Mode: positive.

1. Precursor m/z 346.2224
strong (>30%): 95.086 [C7H11+] 97.065 [C6H9O+] 99.045 [C5H7O2+] 107.086 [C8H11+] 109.065 [C7H9O+] 111.044 [C6H7O2+] 111.081 [C7H11O+] 113.060 [C6H9O2+] 121.101 123.081 125.060 [C7H9O2+] 127.075 [C7H11O2+] 153.055 [C8H9O3+ (C9H23NO3 lost)] 153.091 [C9H13O2+ (C8H19NO4 lost)] 169.086 [C9H13O3+ (C8H19NO3 lost)] 251.128 [C14H19O4+ (C3H13NO2 lost)] 311.149 329.160
Interpretation: C17H32NO6+; most likely C17H28O6 as [M+NH4]+. No structure assigned. A better scan would help confirm this. RT = 6.0 min

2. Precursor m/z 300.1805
strong (>30%): 109.065 [C7H9O+ (C8H17NO4 lost)] 113.060 [C6H9O2+ (C9H17NO3 lost)] 123.081 177.127 [C12H17O+ (C3H9NO4 lost)] 187.112 [C13H15O+ (C2H11NO4 lost)] 195.138 [C12H19O2+ (C3H7NO3 lost)] 205.122 [C13H17O2+ (C2H9NO3 lost)] 219.138 [C14H19O2+ (CH7NO3 lost)] 223.133 [C13H19O3+ (C2H7NO2 lost)] 237.149 [C14H21O3+ (CH5NO2 lost)] 247.133 [C15H19O3+ (2 H2O + NH3 lost)] 265.143 283.154
medium (5-30%): 133.101 [C10H13+ (C5H13NO5 lost)] 137.060 [C8H9O2+ (C7H17NO3 lost)] 159.117 [C12H15+ (C3H11NO5 lost)] 169.086 [C9H13O3+ (C6H13NO2 lost)] 179.107 [C11H15O2+ (C4H11NO3 lost)]
Interpretation: C15H26NO5+; most likely C15H22O5 as [M+NH4]+. No structure assigned. RT = 6.3 min.
Structure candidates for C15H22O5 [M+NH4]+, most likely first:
- artemisinin, CC1CCC2C(C)C(=O)OC3OC4(C)CCC1C32OO4 0.06
- 3,4-dimethyl-5-carboxyethyl-2-furanhexanoic acid, Cc1c(CCCCCC(=O)O)oc(CCC(=O)O)c1C 0.04
- other 0.90

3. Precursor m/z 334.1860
strong (>30%): 97.065 [C6H9O+] 101.060 [C5H9O2+] 109.065 [C7H9O+] 115.076 [C6H11O2+] 169.086 [C9H13O3+ (C6H15NO4 lost)]
medium (5-30%): 79.055 [C6H7+] 81.070 [C6H9+] 85.065 [C5H9O+] 95.086 [C7H11+] 111.044 [C6H7O2+] 111.081 [C7H11O+] 113.060 [C6H9O2+] 123.081 127.076 [C7H11O2+] 137.096 155.107 [C9H15O2+ (C6H13NO5 lost)] 195.138 [C12H19O2+ (C3H9NO5 lost)] 204.123 [C9H18NO4+ (C6H10O3 lost)]
Interpretation: C15H28NO7+; most likely C15H24O7 as [M+NH4]+. No structure assigned. RT = 5.8 min

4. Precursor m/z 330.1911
strong (>30%): 109.065 [C7H9O+] 113.060 [C6H9O2+] 123.081 125.060 [C7H9O2+] 209.117 [C12H17O3+ (C4H11NO3 lost)] 235.133 [C14H19O3+ (C2H9NO3 lost)] 237.112 [C13H17O4+ (C3H11NO2 lost)] 253.143 [C14H21O4+ (C2H7NO2 lost)] 255.123 [C13H19O5+ (C3H9NO lost)] 267.159 [C15H23O4+ (CH5NO2 lost)] 277.144 [C16H21O4+ (2 H2O + NH3 lost)] 295.154 313.165
medium (5-30%): 111.081 [C7H11O+] 195.102 [C11H15O3+ (C5H13NO3 lost)] 207.138 [C13H19O2+ (C3H9NO4 lost)] 217.122 [C14H17O2+ (C2H11NO4 lost)] 249.149 [C15H21O3+ (CH7NO3 lost)]
Interpretation: C16H28NO6+; most likely C16H24O6 as [M+NH4]+. No structure assigned. RT = 6.3 min

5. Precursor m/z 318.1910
strong (>30%): 97.065 [C6H9O+] 99.044 [C5H7O2+] 101.060 [C5H9O2+] 115.076 [C6H11O2+]
medium (5-30%): 95.086 [C7H11+] 109.065 [C7H9O+] 109.102 [C8H13+] 113.096 [C7H13O+] 123.081 125.060 [C7H9O2+ (C8H19NO4 lost)] 137.096 155.107 [C9H15O2+ (C6H13NO4 lost)] 157.086 [C8H13O3+ (C7H15NO3 lost)] 165.091 [C10H13O2+ (C5H15NO4 lost)] 179.107 183.102 [C10H15O3+ (C5H13NO3 lost)] 301.164 318.191 [precursor]
Interpretation: C15H28NO6+; most likely C15H24O6 as [M+NH4]+. No structure assigned. RT = 6.1 min.
Structure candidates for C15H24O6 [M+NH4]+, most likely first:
- CC=COC1C(C2COC(C)(C)O2)OC2OC(C)(C)OC21 0.11
- other 0.89

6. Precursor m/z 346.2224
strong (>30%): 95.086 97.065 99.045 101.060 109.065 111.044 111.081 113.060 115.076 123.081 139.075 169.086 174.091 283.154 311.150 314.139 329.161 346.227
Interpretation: Small ions: 115.076 C6H11O2+, 113.060 C6H9O2+, 111.081 C7H11O+, 111.044 C6H7O2+, 109.065 C7H9O+, 101.060 C5H9O2+, 99.045 C5H7O2+, 97.065 C6H9O+, 95.086 C7H11+. Tentative formulas, best first: C17H32NO6+ 0.38. RT = 6.2 min

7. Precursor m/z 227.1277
strong (>30%): 113.060 [C6H9O2+ (C6H10O2 lost)] 149.096 [C10H13O+ (C2H6O3 lost)] 177.091 [C11H13O2+ (CH6O2 lost)]
medium (5-30%): 81.070 [C6H9+ (C6H10O4 lost)] 85.029 [C4H5O2+ (C8H14O2 lost)] 107.086 [C8H11+ (C4H8O4 lost)] 109.065 [C7H9O+ (C5H10O3 lost)] 109.102 [C8H13+ (C4H6O4 lost)] 111.081 [C7H11O+ (C5H8O3 lost)] 121.065 [C8H9O+ (C4H10O3 lost)] 121.101 123.081 141.091 [C8H13O2+ (C4H6O2 lost)] 153.091 [C9H13O2+ (C3H6O2 lost)] 167.107 [C10H15O2+ (C2H4O2 lost)] 169.086 [C9H13O3+ (C3H6O lost)] 209.117 [C12H17O3+ (H2O lost)] 213.112 [C11H17O4+ (CH2 lost)]
Interpretation: C12H19O4+; most likely C12H18O4 as [M+H]+. No structure assigned. RT = 6.3 min

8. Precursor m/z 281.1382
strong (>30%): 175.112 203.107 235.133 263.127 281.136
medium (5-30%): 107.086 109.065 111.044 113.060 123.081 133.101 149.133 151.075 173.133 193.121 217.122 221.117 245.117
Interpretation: Mass differences fit 2 H2O to 245.117, CH2O2 to 235.133, C2H4O2 to 221.117, CH2O2 + H2O to 217.122. Small ions: 149.133 C11H17+, 133.101 C10H13+, 113.060 C6H9O2+, 111.044 C6H7O2+, 109.065 C7H9O+, 107.086 C8H11+. RT = 5.9 min

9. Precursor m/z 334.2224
strong (>30%): 95.086 [C7H11+] 97.065 [C6H9O+] 99.045 [C5H7O2+] 99.081 [C6H11O+] 101.060 [C5H9O2+] 107.086 [C8H11+] 109.065 [C7H9O+] 109.101 [C8H13+] 111.081 [C7H11O+] 113.060 [C6H9O2+] 115.076 [C6H11O2+] 123.081 125.096 [C8H13O+] 127.075 [C7H11O2+] 135.081 [C9H11O+ (C7H21NO5 lost)] 139.075 [C8H11O2+ (C8H21NO4 lost)] 169.086 [C9H13O3+ (C7H19NO3 lost)] 213.112
Interpretation: Best ion formula, uncertain: C16H32NO6+. RT = 6.2 min

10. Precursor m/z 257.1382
strong (>30%): 111.044 [C6H7O2+ (C7H14O3 lost)] 111.081 [C7H11O+ (C6H10O4 lost)] 112.048 112.084 179.107 [C11H15O2+ (C2H6O3 lost)] 240.131
medium (5-30%): 109.065 [C7H9O+ (C6H12O4 lost)] 113.060 [C6H9O2+ (C7H12O3 lost)] 121.101 122.105 123.081 133.101 [C10H13+ (C3H8O5 lost)] 137.096 141.055 [C7H9O3+ (C6H12O2 lost)] 161.096 [C11H13O+ (C2H8O4 lost)] 194.126 207.102 [C12H15O3+ (CH6O2 lost)] 222.121
Interpretation: Best ion formula, uncertain: C13H21O5+. RT = 5.9 min.
Structure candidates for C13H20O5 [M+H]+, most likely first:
- 7-(4-hydroxy-2-methoxy-5-oxocyclopenten-1-yl)heptanoic acid, COC1=C(CCCCCCC(=O)O)C(=O)C(O)C1 0.18
- methyl 7-(3-hydroxy-2,5-dioxocyclopentyl)heptanoate, COC(=O)CCCCCCC1C(=O)CC(O)C1=O 0.05
- COC(=O)C=C(C)CCC(O)C1(C)CCC(=O)O1 0.03
- other 0.74

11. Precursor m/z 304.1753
strong (>30%): 97.065 [C6H9O+] 99.045 [C5H7O2+] 101.060 [C5H9O2+] 109.065 [C7H9O+ (C7H17NO5 lost)] 111.081 [C7H11O+ (C7H15NO5 lost)] 113.060 [C6H9O2+ (C8H17NO4 lost)] 115.076 [C6H11O2+ (C8H15NO4 lost)] 123.081 127.076 [C7H11O2+ (C7H15NO4 lost)] 167.107 [C10H15O2+ (C4H11NO4 lost)] 255.123 [C13H19O5+ (CH7NO lost)]
medium (5-30%): 95.086 [C7H11+] 99.081 [C6H11O+] 107.086 [C8H11+ (C6H15NO6 lost)] 109.102 [C8H13+ (C6H13NO6 lost)] 121.101 153.091 [C9H13O2+ (C5H13NO4 lost)] 209.117 [C12H17O3+ (C2H9NO3 lost)]
Interpretation: C14H26NO6+; most likely C14H22O6 as [M+NH4]+. No structure assigned. A better scan would help confirm this. RT = 6.2 min

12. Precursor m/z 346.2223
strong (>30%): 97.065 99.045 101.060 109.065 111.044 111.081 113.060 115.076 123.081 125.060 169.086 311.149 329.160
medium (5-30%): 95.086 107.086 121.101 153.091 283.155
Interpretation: Tentative formulas, best first: C17H32NO6+ 0.72. If C17H32NO6+: fragments: 283.155 C15H23O5+, 169.086 C9H13O3+, 153.091 C9H13O2+, 125.060 C7H9O2+, 115.076 C6H11O2+, 113.060 C6H9O2+, 111.081 C7H11O+, 111.044 C6H7O2+, 109.065 C7H9O+, 107.086 C8H11+, 101.060 C5H9O2+, 99.045 C5H7O2+, 97.065 C6H9O+, 95.086 C7H11+. RT = 6.1 min

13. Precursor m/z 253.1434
strong (>30%): 155.070 [C8H11O3+ (C6H10O lost)] 193.122 [C12H17O2+ (C2H4O2 lost)]
medium (5-30%): 107.086 [C8H11+ (C6H10O4 lost)] 109.065 [C7H9O+ (C7H12O3 lost)] 113.060 [C6H9O2+ (C8H12O2 lost)] 121.101 123.081 123.117 [C9H15+ (C5H6O4 lost)] 125.060 [C7H9O2+ (C7H12O2 lost)] 149.096 [C10H13O+ (C4H8O3 lost)] 151.112 [C10H15O+ (C4H6O3 lost)] 169.122 [C10H17O2+ (C4H4O2 lost)] 175.112 [C12H15O+ (C2H6O3 lost)] 177.091 [C11H13O2+ (C3H8O2 lost)] 189.127 [C13H17O+ (CH2O2 + H2O lost)] 217.122 [C14H17O2+ (2 H2O lost)] 235.133 [C14H19O3+ (H2O lost)] 253.143 [precursor]
Interpretation: C14H21O4+; most likely C14H20O4 as [M+H]+. No structure assigned. RT = 6.3 min

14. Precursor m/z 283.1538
strong (>30%): 139.075 [C8H11O2+ (C7H12O3 lost)] 155.070 [C8H11O3+ (C7H12O2 lost)]
medium (5-30%): 97.065 [C6H9O+ (C9H14O4 lost)] 99.045 [C5H7O2+ (C10H16O3 lost)] 109.065 [C7H9O+ (C8H14O4 lost)] 111.044 [C6H7O2+ (C9H16O3 lost)] 113.060 [C6H9O2+ (C9H14O3 lost)] 121.102 123.081 137.096 159.117 [C12H15+ (C3H8O5 lost)] 165.091 [C10H13O2+ (C5H10O3 lost)] 169.086 [C9H13O3+ (C6H10O2 lost)] 179.107 [C11H15O2+ (C4H8O3 lost)] 219.138 [C14H19O2+ (CH2O2 + H2O lost)] 247.133 [C15H19O3+ (2 H2O lost)] 265.143 283.153 [precursor]
Interpretation: C15H23O5+; most likely C15H22O5 as [M+H]+. No structure assigned. RT = 6.4 min.
Structure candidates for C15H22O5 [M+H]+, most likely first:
- artemisinin, CC1CCC2C(C)C(=O)OC3OC4(C)CCC1C32OO4 0.35
- CC1CCC2CC(=O)OC3(C)OC4(C)CCC1C23OO4 0.11
- CC1CCC2C(C)C(=O)OC3OC4CC1C32OC4(C)O 0.10
- other 0.44

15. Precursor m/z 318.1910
strong (>30%): 97.065 [C6H9O+] 99.044 [C5H7O2+] 101.060 [C5H9O2+] 115.076 [C6H11O2+]
medium (5-30%): 95.086 [C7H11+] 109.065 [C7H9O+] 109.102 [C8H13+] 113.060 [C6H9O2+] 113.096 [C7H13O+] 123.081 125.060 [C7H9O2+ (C8H19NO4 lost)] 137.096 155.107 [C9H15O2+ (C6H13NO4 lost)] 157.086 [C8H13O3+ (C7H15NO3 lost)] 165.091 [C10H13O2+ (C5H15NO4 lost)] 179.107 207.102 [C12H15O3+ (C3H13NO3 lost)] 301.164
Interpretation: C15H28NO6+; most likely C15H24O6 as [M+NH4]+. No structure assigned. RT = 6.2 min.
Structure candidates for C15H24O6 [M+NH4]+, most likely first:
- CC=COC1C(C2COC(C)(C)O2)OC2OC(C)(C)OC21 0.11
- other 0.89

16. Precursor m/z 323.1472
strong (>30%): 209.079 [C9H14NaO4+ (C6H10O2 lost)] 323.147 [precursor]
medium (5-30%): 95.086 [C7H11+] 97.065 [C6H9O+] 107.086 [C8H11+] 109.065 [C7H9O+] 111.045 [C6H7O2+] 123.042 [C5H8NaO2+] 123.081 137.059 [C6H10NaO2+ (C9H14O4 lost)] 161.096 [C11H13O+ (C4H11NaO5 lost)] 217.122 [C14H17O2+ (CH7NaO4 lost)] 245.117 [C15H17O3+ (H7NaO3 lost)] 259.132 [C14H20NaO3+ (CH2O2 + H2O lost)] 277.143 287.164 305.138 305.175
Interpretation: Best ion formula, uncertain: C15H24NaO6+. A better scan would help confirm this. RT = 6.0 min

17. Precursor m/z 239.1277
strong (>30%): 111.044 [C6H7O2+ (C7H12O2 lost)]
medium (5-30%): 109.065 [C7H9O+ (C6H10O3 lost)] 111.081 [C7H11O+ (C6H8O3 lost)] 113.060 [C6H9O2+ (C7H10O2 lost)] 121.101 123.081 137.096 150.104 151.112 [C10H15O+ (C3H4O3 lost)] 161.096 [C11H13O+ (C2H6O3 lost)] 163.112 [C11H15O+ (C2H4O3 lost)] 175.112 [C12H15O+ (CH2O2 + H2O lost)] 179.107 [C11H15O2+ (C2H4O2 lost)] 181.086 [C10H13O3+ (C3H6O lost)] 193.122 [C12H17O2+ (CH2O2 lost)] 203.107 [C13H15O2+ (2 H2O lost)] 221.117 [C13H17O3+ (H2O lost)] 239.127 [precursor]
Interpretation: C13H19O4+; most likely C13H18O4 as [M+H]+. No structure assigned. RT = 6.0 min

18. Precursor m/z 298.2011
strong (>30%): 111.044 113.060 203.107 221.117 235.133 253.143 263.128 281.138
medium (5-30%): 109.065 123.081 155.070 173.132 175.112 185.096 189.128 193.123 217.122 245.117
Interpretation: Mass differences fit C2H7N to 253.143. Small ions: 113.060 C6H9O2+, 111.044 C6H7O2+, 109.065 C7H9O+. RT = 6.0 min

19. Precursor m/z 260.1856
strong (>30%): 79.055 [C6H7+ (C7H19NO4 lost)] 81.071 [C6H9+ (C7H17NO4 lost)] 97.065 [C6H9O+ (C7H17NO3 lost)] 99.045 [C5H7O2+ (C8H19NO2 lost)] 109.065 [C7H9O+ (C6H17NO3 lost)] 111.044 [C6H7O2+ (C7H19NO2 lost)] 113.060 [C6H9O2+ (C7H17NO2 lost)] 123.081 125.060 [C7H9O2+ (C6H17NO2 lost)] 127.076 [C7H11O2+ (C6H15NO2 lost)] 137.060 [C8H9O2+ (C5H17NO2 lost)] 139.075 [C8H11O2+ (C5H15NO2 lost)] 169.086 197.117 [C11H17O3+ (C2H9NO lost)] 225.112 225.148 243.123
medium (5-30%): 137.096
Interpretation: C13H26NO4+; most likely C13H22O4 as [M+NH4]+. No structure assigned. RT = 5.8 min

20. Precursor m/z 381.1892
strong (>30%): 209.079 [C9H14NaO4+ (C9H16O3 lost)] 267.120 [C12H20NaO5+ (C6H10O2 lost)] 381.189 [precursor]
medium (5-30%): 109.065 [C7H9O+] 123.042 [C5H8NaO2+] 123.081 137.058 [C6H10NaO2+] 175.111 179.105 [C9H16NaO2+] 191.069 [C9H12NaO3+ (C9H18O4 lost)] 193.120 [C10H18NaO2+ (C8H12O5 lost)] 207.100 [C10H16NaO3+ (C8H14O4 lost)] 345.170 346.172 363.138 363.183 364.145 364.184
Interpretation: C18H30NaO7+; most likely C18H30O7 as [M+Na]+. No structure assigned. Another ion of the same compound would help confirm this. RT = 6.0 min

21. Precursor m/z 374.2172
strong (>30%): 95.050 [C6H7O+] 97.065 [C6H9O+] 99.045 [C5H7O2+] 109.065 [C7H9O+] 111.044 [C6H7O2+] 111.081 [C7H11O+] 113.060 [C6H9O2+] 123.081 125.060 [C7H9O2+] 139.075 [C8H11O2+] 153.091 [C9H13O2+] 155.070 [C8H11O3+] 169.086 [C9H13O3+] 265.143 299.149 321.170 [C18H25O5+ (2 H2O + NH3 lost)] 339.181 [C18H27O6+ (H2O + NH3 lost)]
medium (5-30%): 137.096
Interpretation: C18H32NO7+; most likely C18H28O7 as [M+NH4]+. No structure assigned. RT = 6.2 min

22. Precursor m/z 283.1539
strong (>30%): 123.081 179.107 [C11H15O2+ (C4H8O3 lost)]
medium (5-30%): 97.065 [C6H9O+ (C9H14O4 lost)] 109.065 [C7H9O+ (C8H14O4 lost)] 113.060 [C6H9O2+ (C9H14O3 lost)] 121.065 [C8H9O+ (C7H14O4 lost)] 121.101 122.068 137.096 139.075 [C8H11O2+ (C7H12O3 lost)] 159.117 [C12H15+ (C3H8O5 lost)] 161.096 [C11H13O+ (C4H10O4 lost)] 177.127 [C12H17O+ (C3H6O4 lost)] 201.127 [C14H17O+ (CH6O4 lost)] 219.138 [C14H19O2+ (CH2O2 + H2O lost)] 237.148 [C14H21O3+ (CH2O2 lost)] 247.133 [C15H19O3+ (2 H2O lost)] 265.143
Interpretation: C15H23O5+; most likely C15H22O5 as [M+H]+. No structure assigned. RT = 5.9 min

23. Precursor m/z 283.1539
strong (>30%): 97.065 [C6H9O+ (C9H14O4 lost)] 109.065 [C7H9O+ (C8H14O4 lost)] 113.060 [C6H9O2+ (C9H14O3 lost)] 121.065 [C8H9O+ (C7H14O4 lost)] 122.068 123.081 139.075 [C8H11O2+ (C7H12O3 lost)] 159.117 [C12H15+ (C3H8O5 lost)] 177.127 [C12H17O+ (C3H6O4 lost)] 187.112 [C13H15O+ (C2H8O4 lost)] 195.138 [C12H19O2+ (C3H4O3 lost)] 205.122 [C13H17O2+ (C2H6O3 lost)] 219.138 [C14H19O2+ (CH2O2 + H2O lost)] 225.112 [C12H17O4+ (C3H6O lost)] 237.148 247.133 [C15H19O3+ (2 H2O lost)] 265.143 [C15H21O4+ (H2O lost)] 266.147
Interpretation: C15H23O5+; most likely C15H22O5 as [M+H]+. No structure assigned. RT = 6.1 min.
Structure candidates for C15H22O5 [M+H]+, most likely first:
- artemisinin, CC1CCC2C(C)C(=O)OC3OC4(C)CCC1C32OO4 0.36
- CC1CCC2CC(=O)OC3(C)OC4(C)CCC1C23OO4 0.11
- CC1CCC2C(C)C(=O)OC3OC4CC1C32OC4(C)O 0.10
- other 0.43

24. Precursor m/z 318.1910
strong (>30%): 97.065 [C6H9O+] 101.060 [C5H9O2+] 115.076 [C6H11O2+]
medium (5-30%): 95.086 [C7H11+] 99.044 [C5H7O2+] 109.065 [C7H9O+] 109.101 [C8H13+] 111.081 [C7H11O+] 113.060 [C6H9O2+] 113.096 [C7H13O+] 123.081 125.060 [C7H9O2+ (C8H19NO4 lost)] 137.096 147.080 [C10H11O+ (C5H17NO5 lost)] 155.107 [C9H15O2+ (C6H13NO4 lost)] 165.091 [C10H13O2+ (C5H15NO4 lost)] 223.133 [C13H19O3+ (C2H9NO3 lost)] 301.164
Interpretation: C15H28NO6+; most likely C15H24O6 as [M+NH4]+. No structure assigned. RT = 6.3 min.
Structure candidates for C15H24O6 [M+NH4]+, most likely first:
- CC=COC1C(C2COC(C)(C)O2)OC2OC(C)(C)OC21 0.11
- other 0.89

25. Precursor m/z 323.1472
strong (>30%): 209.079 [C9H14NaO4+ (C6H10O2 lost)] 323.147 [precursor]
medium (5-30%): 109.065 [C7H9O+] 111.044 [C6H7O2+] 123.042 [C5H8NaO2+] 123.081 159.117 [C12H15+ (C3H9NaO6 lost)] 217.123 [C14H17O2+ (CH7NaO4 lost)] 245.117 305.138 305.175
weak (<5%): 97.065 [C6H9O+] 135.080 [C9H11O+ (C6H13NaO5 lost)] 161.096 [C11H13O+ (C4H11NaO5 lost)] 175.112 [C12H15O+ (C3H9NaO5 lost)] 177.090 [C9H14NaO2+ (C6H10O4 lost)] 223.094 [C10H16NaO4+ (C5H8O2 lost)] 259.132 [C14H20NaO3+ (CH2O2 + H2O lost)]
Interpretation: C15H24NaO6+; most likely C15H24O6 as [M+Na]+. No structure assigned. RT = 6.1 min

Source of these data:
Source given for the study: environmental samples
MS platform: Q Exactive
Setting: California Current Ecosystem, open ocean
Extract: solid-phase extraction, PPL cartridge
Material: seawater dissolved organic matter
Dataset: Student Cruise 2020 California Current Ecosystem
Tags: DOM, Ocean, CCE
Accession: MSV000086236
